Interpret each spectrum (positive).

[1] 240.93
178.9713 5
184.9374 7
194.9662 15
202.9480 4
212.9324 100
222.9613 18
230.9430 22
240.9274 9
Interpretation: Reads as inorganic or metal-containing ion. It comes off at 0.6 min.

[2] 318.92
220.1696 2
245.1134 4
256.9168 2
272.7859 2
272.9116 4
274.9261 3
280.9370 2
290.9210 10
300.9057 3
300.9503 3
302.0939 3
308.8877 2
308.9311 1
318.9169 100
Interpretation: Reads as inorganic or metal-containing ion. It comes off at 0.6 min.

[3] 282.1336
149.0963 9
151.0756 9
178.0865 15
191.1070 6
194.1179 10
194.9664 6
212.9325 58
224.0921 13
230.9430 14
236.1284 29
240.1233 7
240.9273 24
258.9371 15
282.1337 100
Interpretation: Small ions: 149.0963 C10H13O+. No formula scored well. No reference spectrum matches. It comes off at 0.7 min.

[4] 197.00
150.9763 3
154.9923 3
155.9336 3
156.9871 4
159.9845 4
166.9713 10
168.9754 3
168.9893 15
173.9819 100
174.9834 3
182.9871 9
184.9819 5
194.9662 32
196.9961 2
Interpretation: Reads as inorganic or metal-containing ion. It comes off at 0.6 min.

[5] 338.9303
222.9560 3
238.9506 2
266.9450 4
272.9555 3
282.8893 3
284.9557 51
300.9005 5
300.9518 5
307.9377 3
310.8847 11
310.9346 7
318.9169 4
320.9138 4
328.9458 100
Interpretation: Reads as inorganic or metal-containing ion. It comes off at 0.6 min.

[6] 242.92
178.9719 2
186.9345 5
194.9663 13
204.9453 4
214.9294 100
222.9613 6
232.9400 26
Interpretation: Reads as inorganic or metal-containing ion. It comes off at 0.6 min.

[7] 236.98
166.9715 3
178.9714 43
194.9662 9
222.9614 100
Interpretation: Reads as inorganic or metal-containing ion. It comes off at 0.8 min.

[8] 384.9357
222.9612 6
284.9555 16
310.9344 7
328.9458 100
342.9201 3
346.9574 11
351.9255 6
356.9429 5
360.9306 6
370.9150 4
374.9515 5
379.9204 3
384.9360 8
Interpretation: Reads as inorganic or metal-containing ion. It comes off at 0.6 min.

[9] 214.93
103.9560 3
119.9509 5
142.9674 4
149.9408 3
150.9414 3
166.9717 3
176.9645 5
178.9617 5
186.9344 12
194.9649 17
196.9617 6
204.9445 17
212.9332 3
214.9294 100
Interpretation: Reads as inorganic or metal-containing ion. This scan alone may not settle the call. It comes off at 0.6 min.

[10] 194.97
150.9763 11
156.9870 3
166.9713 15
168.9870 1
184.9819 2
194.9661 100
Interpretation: Reads as inorganic or metal-containing ion. It comes off at 0.5 min.

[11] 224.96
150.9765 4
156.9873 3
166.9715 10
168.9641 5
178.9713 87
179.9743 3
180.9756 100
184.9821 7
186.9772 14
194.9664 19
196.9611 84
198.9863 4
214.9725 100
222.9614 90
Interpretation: Reads as inorganic or metal-containing ion. It comes off at 0.5 min.

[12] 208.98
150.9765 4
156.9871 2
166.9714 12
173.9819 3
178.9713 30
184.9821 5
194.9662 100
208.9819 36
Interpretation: Reads as inorganic or metal-containing ion. It comes off at 0.8 min.

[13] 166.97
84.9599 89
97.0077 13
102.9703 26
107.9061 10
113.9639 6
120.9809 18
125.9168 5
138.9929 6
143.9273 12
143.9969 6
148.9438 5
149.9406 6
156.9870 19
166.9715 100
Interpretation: Reads as inorganic or metal-containing ion. It comes off at 0.6 min.

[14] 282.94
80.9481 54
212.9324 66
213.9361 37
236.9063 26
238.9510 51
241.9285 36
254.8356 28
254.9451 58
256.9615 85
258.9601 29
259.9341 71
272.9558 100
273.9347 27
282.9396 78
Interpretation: Reads as inorganic or metal-containing ion. It comes off at 0.6 min.

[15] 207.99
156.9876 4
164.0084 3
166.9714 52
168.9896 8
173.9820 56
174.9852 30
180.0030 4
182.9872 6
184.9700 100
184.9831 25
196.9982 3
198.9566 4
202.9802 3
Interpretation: Reads as inorganic or metal-containing ion. It comes off at 0.5 min.

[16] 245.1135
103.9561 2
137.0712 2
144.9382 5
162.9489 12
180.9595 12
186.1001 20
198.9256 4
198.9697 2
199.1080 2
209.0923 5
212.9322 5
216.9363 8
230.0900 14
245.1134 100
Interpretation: Small ions: 137.0712 C7H9N2O+. No formula scored well. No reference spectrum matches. It comes off at 0.7 min.

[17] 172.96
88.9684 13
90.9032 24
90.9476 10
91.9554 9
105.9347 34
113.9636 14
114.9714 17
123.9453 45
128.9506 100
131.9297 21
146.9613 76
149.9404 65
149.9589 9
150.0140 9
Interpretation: Reads as inorganic or metal-containing ion. It comes off at 0.7 min.

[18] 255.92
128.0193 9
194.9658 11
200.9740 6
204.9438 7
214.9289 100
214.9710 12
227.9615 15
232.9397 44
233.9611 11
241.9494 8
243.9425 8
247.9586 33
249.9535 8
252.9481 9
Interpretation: Reads as inorganic or metal-containing ion. It comes off at 0.6 min.

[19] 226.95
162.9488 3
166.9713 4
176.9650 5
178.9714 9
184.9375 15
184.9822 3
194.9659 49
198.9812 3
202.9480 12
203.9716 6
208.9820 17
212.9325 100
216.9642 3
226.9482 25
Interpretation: Reads as inorganic or metal-containing ion. It comes off at 0.7 min.

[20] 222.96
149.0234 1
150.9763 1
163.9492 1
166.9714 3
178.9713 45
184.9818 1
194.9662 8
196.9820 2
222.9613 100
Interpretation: Reads as inorganic or metal-containing ion. It comes off at 0.7 min.

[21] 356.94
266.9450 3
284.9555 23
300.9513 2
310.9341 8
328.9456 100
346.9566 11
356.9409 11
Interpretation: Reads as inorganic or metal-containing ion. It comes off at 0.6 min.

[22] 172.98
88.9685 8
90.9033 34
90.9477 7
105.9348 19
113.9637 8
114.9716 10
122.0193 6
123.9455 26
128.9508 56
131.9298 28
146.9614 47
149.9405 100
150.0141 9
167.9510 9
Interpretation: Reads as inorganic or metal-containing ion. It comes off at 0.7 min.

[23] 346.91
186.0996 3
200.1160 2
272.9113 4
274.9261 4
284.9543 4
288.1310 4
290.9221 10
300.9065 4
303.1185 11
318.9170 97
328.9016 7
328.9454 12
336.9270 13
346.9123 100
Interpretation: Reads as inorganic or metal-containing ion. It comes off at 0.6 min.

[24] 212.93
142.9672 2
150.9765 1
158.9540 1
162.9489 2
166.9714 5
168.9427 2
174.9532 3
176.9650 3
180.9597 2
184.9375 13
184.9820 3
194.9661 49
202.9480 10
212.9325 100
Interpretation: Reads as inorganic or metal-containing ion. It comes off at 0.7 min.

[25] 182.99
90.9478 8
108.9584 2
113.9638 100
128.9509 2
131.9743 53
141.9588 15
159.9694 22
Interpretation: Reads as inorganic or metal-containing ion. It comes off at 0.8 min.

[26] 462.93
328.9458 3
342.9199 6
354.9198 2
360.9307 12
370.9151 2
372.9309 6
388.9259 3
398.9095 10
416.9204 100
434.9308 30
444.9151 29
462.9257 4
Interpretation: Reads as inorganic or metal-containing ion. It comes off at 0.6 min.

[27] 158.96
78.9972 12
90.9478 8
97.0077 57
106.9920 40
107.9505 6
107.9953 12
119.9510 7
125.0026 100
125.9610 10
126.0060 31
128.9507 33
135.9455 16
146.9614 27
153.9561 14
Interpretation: Reads as inorganic or metal-containing ion. This scan alone may not settle the call. It comes off at 0.8 min.

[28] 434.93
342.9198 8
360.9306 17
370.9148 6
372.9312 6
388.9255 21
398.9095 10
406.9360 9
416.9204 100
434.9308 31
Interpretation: Reads as inorganic or metal-containing ion. It comes off at 0.6 min.

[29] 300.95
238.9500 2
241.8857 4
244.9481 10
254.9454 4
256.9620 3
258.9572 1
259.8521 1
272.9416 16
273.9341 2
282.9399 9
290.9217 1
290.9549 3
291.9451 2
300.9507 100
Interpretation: Reads as inorganic or metal-containing ion. It comes off at 0.8 min.

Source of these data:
Study organism: Pseudonitzschia
Acquired on: Q-Exactive
Extract: unfiltered
Setting: coastal seawater site
Material: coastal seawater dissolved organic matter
Project: Pseudonitzschia Metabolomes
Accession: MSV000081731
